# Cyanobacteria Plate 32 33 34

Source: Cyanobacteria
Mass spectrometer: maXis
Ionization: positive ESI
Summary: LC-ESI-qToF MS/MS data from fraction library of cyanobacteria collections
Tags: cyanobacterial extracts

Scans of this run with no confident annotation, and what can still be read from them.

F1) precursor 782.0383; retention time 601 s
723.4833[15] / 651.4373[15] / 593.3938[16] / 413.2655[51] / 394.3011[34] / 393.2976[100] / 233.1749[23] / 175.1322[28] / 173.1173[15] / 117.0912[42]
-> No formula scored well. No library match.

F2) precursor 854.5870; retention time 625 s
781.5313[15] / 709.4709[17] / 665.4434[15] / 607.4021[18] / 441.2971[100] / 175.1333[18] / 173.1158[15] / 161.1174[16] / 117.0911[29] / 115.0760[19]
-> By mass alone: 115.0760 C6H11O2+. No formula scored well. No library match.

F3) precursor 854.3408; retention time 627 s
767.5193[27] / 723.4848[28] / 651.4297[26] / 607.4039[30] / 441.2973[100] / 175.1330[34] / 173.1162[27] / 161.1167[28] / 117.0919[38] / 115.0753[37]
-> By mass alone: 117.0919 C6H13O2+. No formula scored well. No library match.

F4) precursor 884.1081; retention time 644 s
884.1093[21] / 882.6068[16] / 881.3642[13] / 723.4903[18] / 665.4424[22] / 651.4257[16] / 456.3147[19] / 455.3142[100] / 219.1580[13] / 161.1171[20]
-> No formula scored well. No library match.

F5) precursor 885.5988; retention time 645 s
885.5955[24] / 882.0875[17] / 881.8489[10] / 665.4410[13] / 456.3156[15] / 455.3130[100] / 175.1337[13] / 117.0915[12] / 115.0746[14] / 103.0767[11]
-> By mass alone: 117.0915 C6H13O2+. No formula scored well. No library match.

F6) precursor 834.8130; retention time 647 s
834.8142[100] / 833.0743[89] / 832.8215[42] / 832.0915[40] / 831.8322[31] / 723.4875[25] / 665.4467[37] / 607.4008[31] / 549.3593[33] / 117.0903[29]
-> No formula scored well. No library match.

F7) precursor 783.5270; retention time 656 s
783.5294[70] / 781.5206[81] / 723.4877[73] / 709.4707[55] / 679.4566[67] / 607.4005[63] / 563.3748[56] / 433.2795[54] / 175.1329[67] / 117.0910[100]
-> No formula scored well. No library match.

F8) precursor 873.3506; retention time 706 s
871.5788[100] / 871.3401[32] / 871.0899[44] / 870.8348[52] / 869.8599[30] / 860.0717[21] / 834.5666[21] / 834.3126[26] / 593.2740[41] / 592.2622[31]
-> No formula scored well. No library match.

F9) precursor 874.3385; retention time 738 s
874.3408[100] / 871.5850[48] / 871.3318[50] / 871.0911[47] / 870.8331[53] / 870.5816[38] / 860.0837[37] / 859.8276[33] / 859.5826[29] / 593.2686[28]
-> No formula scored well. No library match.

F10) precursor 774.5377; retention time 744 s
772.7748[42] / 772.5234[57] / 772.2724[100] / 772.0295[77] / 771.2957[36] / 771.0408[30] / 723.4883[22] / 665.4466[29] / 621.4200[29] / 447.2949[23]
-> No formula scored well. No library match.
